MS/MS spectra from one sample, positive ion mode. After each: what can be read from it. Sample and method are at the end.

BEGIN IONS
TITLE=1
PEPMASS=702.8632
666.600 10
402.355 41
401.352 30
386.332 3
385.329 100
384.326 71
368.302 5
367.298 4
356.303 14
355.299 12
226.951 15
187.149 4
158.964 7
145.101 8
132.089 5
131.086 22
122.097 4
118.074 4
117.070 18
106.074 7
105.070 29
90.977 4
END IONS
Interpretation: Fragments with one fitting formula: 131.086 C10H11+, 117.070 C9H9+, 105.070 C8H9+. No confident formula. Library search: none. Eluted at 22.9 min.

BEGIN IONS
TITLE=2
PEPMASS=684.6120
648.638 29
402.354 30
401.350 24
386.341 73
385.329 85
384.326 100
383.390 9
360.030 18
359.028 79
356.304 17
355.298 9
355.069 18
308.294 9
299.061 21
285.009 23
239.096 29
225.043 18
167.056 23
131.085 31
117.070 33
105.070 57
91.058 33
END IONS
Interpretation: Precursor loses HCl to 648.638. Fragments with one fitting formula: 117.070 C9H9+, 105.070 C8H9+. No confident formula. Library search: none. Eluted at 23.0 min.

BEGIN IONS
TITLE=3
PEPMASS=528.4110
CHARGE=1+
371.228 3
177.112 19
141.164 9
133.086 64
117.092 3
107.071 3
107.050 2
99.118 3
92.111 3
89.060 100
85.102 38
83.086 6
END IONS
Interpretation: Tentatively CCCCCCCCCCOCCOCCOCCOCCOCCOCCOCCOCCO or a related isomer (C26H54O9, [M+NH4]+). Class: Organooxygen compounds. Eluted at 22.8 min.
Annotated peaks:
177.112 C8H17O4+
141.164 C10H21+
133.086 C6H13O3+
89.060 C4H9O2+
85.102 C6H13+
83.086 C6H11+
Possible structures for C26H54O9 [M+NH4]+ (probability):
CCCCCCCCCCOCCOCCOCCOCCOCCOCCOCCOCCO (0.47)
CC(C)CCCCCCCOCCOCCOCCOCCOCCOCCOCCOCCO (0.08)
CCCCCC(CCC)COCCOCCOCCOCCOCCOCCOCCOCCO (0.04)
not listed (0.41)

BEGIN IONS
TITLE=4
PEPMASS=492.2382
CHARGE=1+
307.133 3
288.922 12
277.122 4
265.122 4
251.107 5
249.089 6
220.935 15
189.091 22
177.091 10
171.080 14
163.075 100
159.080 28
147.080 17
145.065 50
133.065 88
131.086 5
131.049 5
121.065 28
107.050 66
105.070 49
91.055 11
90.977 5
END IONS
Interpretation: Likely formula C29H30O6 ([M+NH4]+, ion C29H34NO6+). Class: Benzene and substituted derivatives. Eluted at 22.7 min.
Annotated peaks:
251.107 C17H15O2+
189.091 C12H13O2+
177.091 C11H13O2+
171.080 C12H11O+
163.075 C10H11O2+
159.080 C11H11O+
147.080 C10H11O+
145.065 C10H9O+
133.065 C9H9O+
131.086 C10H11+
131.049 C9H7O+
121.065 C8H9O+
107.050 C7H7O+
105.070 C8H9+
91.055 C7H7+
Possible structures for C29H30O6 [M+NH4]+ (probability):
c1ccc(OCC2CO2)c(Cc2cccc(Cc3ccccc3OCC3CO3)c2OCC2CO2)c1 (0.09)
CC(c1ccc(OCC2CO2)cc1)(c1ccc(OCC2CO2)cc1)c1ccc(OCC2CO2)cc1 (0.06)
c1cc(OCC2CO2)ccc1Cc1ccc(Cc2ccc(OCC3CO3)cc2)c(OCC2CO2)c1 (0.04)
not listed (0.81)

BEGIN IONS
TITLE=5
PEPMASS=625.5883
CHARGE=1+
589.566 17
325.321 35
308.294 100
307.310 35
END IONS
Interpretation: Ion formula probably C38H77N2O4+. Another ion of the same compound would help confirm this. Eluted at 22.9 min.

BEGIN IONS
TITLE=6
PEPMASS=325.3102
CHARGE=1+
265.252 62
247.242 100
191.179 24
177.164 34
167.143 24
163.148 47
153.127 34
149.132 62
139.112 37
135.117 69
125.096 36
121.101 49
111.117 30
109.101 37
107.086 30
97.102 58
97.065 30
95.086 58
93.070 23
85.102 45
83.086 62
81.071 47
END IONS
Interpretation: Fragments with one fitting formula: 125.096 C8H13O+, 121.101 C9H13+, 111.117 C8H15+, 109.101 C8H13+, 107.086 C8H11+, 97.102 C7H13+, 97.065 C6H9O+, 95.086 C7H11+, 93.070 C7H9+, 85.102 C6H13+, 83.086 C6H11+, 81.071 C6H9+. No confident formula. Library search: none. Eluted at 22.9 min.

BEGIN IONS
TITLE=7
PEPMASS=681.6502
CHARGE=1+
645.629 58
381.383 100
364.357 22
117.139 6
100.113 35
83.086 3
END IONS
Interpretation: The ion is C42H85N2O4+. Eluted at 22.9 min.

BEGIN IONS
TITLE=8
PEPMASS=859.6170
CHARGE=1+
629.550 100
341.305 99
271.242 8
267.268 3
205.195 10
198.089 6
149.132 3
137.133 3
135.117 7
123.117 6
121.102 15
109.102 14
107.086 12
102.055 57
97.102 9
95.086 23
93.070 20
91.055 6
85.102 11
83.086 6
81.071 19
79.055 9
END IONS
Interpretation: A weak lead: PS 40:3, C46H84NO10P, [M+NH4]+. Eluted at 22.8 min.
Annotated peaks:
629.550 C36H73N2O6+
271.242 C20H31+
205.195 C15H25+
135.117 C10H15+
123.117 C9H15+
121.102 C9H13+
109.102 C8H13+
107.086 C8H11+
102.055 C4H8NO2+
97.102 C7H13+
95.086 C7H11+
93.070 C7H9+
91.055 C7H7+
85.102 C6H13+
83.086 C6H11+
81.071 C6H9+
79.055 C6H7+

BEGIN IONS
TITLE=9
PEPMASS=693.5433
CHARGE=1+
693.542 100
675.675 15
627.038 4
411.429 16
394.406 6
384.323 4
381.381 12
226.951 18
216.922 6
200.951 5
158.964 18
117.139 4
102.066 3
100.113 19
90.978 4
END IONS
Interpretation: Fragments with one fitting formula: 117.139 C6H17N2+, 100.113 C6H14N+. No confident formula. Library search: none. Eluted at 22.9 min.

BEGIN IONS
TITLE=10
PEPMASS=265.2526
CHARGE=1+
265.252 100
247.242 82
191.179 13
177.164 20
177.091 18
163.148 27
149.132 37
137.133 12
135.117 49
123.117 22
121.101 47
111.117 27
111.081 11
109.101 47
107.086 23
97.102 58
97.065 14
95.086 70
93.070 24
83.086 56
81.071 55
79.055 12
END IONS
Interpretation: The ion is C18H33O+. Class: Fatty Acyls. Eluted at 22.8 min.
Annotated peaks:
265.252 C18H33O+ precursor
191.179 C14H23+ (loss of C4H10O)
177.164 C13H21+ (loss of C5H12O)
163.148 C12H19+
149.132 C11H17+
137.133 C10H17+
135.117 C10H15+
123.117 C9H15+
121.101 C9H13+
111.117 C8H15+
111.081 C7H11O+
109.101 C8H13+
107.086 C8H11+
97.102 C7H13+
97.065 C6H9O+
95.086 C7H11+
93.070 C7H9+
83.086 C6H11+
81.071 C6H9+
79.055 C6H7+

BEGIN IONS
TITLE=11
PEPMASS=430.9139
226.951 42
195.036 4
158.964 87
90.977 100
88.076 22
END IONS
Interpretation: Likely salt cluster ion: C6H6O12Na7+. Eluted at 22.8 min.

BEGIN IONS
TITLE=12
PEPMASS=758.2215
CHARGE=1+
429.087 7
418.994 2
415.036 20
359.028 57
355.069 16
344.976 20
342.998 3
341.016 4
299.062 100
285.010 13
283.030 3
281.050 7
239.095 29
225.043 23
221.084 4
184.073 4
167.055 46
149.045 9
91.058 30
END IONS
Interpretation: Reads as siloxane background ion. Eluted at 22.7 min.

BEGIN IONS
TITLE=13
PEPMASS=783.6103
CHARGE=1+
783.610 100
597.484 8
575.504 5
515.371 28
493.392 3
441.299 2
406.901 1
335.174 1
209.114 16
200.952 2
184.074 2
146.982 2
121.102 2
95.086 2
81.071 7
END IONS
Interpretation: Fragments with one fitting formula: 121.102 C9H13+, 95.086 C7H11+, 81.071 C6H9+. No confident formula. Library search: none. Eluted at 22.8 min.

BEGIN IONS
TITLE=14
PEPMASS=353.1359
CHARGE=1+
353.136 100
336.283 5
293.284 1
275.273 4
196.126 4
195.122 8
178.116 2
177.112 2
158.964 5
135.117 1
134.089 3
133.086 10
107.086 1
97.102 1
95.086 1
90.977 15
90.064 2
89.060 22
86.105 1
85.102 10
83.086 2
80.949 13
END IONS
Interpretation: Fragments with one fitting formula: 107.086 C8H11+, 97.102 C7H13+, 95.086 C7H11+, 89.060 C4H9O2+, 85.102 C6H13+, 83.086 C6H11+. Commonly read as 89.060 (polyethylene glycol unit), though other structures fit. No confident formula. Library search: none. Eluted at 22.7 min.

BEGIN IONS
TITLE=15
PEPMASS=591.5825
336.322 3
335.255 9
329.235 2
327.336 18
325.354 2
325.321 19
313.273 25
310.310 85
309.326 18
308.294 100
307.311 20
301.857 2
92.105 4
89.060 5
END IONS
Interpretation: Ion formula probably C38H75N2O2+. Another ion of the same compound would help confirm this. Eluted at 23.0 min.

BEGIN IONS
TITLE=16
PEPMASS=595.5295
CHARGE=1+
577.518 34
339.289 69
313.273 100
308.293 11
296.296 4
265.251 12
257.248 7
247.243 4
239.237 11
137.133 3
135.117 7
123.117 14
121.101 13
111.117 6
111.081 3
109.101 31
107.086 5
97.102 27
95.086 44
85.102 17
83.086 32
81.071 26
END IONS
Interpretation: The ion is C37H71O5+. Eluted at 22.9 min.

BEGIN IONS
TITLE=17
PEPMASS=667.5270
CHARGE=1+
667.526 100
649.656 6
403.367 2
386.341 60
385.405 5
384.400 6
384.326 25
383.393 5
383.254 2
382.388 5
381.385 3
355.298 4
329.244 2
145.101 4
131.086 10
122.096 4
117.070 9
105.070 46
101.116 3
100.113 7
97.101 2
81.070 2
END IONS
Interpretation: Ion formula probably C41H72NaO5+. Eluted at 22.7 min.
Annotated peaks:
667.526 C41H72NaO5+ precursor
385.405 C25H53O2+
355.298 C23H40NaO+
145.101 C11H13+
131.086 C10H11+
117.070 C9H9+
105.070 C8H9+

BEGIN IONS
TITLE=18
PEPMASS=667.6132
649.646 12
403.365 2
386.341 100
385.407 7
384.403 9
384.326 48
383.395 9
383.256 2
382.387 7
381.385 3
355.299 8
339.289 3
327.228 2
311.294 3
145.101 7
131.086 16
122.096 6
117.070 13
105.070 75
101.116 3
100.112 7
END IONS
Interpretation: Ion formula probably C44H79N2O2+. Another ion of the same compound would help confirm this. Eluted at 22.7 min.
Annotated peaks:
384.326 C26H42NO+
145.101 C11H13+
131.086 C10H11+
122.096 C8H12N+
117.070 C9H9+
105.070 C8H9+
100.112 C6H14N+

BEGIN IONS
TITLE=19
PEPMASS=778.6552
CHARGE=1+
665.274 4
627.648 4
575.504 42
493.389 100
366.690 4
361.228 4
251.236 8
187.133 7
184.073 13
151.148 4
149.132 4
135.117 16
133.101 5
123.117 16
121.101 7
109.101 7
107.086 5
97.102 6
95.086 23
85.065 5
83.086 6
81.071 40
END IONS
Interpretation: Fragments with one fitting formula: 133.101 C10H13+, 123.117 C9H15+, 121.101 C9H13+, 109.101 C8H13+, 97.102 C7H13+, 95.086 C7H11+, 85.065 C5H9O+, 83.086 C6H11+, 81.071 C6H9+. No confident formula. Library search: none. Eluted at 22.8 min.

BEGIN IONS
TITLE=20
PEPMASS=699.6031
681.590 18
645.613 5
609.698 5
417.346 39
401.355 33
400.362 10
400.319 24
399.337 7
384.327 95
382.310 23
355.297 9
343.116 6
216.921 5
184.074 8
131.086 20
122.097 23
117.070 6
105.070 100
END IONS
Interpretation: Ion formula probably C44H79N2O4+. Eluted at 22.8 min.
Annotated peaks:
401.355 C26H45N2O+
384.327 C26H42NO+
355.297 C20H39N2O3+
131.086 C10H11+
122.097 C8H12N+
117.070 C9H9+
105.070 C8H9+
Possible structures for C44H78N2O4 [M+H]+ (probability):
CCCCCCC(O)CC=CCCCCCCCC(=O)NCc1cccc(CNC(=O)CCCCCCCCCCC(O)CCCCCC)c1 (in silico) (0.15)
not listed (0.85)

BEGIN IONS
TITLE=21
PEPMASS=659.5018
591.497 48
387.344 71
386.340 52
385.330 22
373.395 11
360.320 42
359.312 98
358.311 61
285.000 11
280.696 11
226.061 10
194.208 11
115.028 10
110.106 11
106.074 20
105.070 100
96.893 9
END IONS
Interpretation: Ion formula probably C39H72KO5+. Another ion of the same compound would help confirm this. Eluted at 22.9 min.

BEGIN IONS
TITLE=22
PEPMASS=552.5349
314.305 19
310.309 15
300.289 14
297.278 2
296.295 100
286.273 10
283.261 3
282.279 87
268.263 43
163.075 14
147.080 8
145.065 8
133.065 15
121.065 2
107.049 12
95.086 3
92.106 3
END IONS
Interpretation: The ion is C35H70NO3+. Eluted at 22.7 min.

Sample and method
Source: Homo sapiens
Acquired on: Exactive (Thermo Scientific)
Preparation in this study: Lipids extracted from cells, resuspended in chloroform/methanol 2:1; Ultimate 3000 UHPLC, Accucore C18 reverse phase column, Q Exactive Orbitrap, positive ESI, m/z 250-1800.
Material: hepatoma cells
Treatment: untreated control
Extract: chloroform/methanol
Strain: HepG2
Project: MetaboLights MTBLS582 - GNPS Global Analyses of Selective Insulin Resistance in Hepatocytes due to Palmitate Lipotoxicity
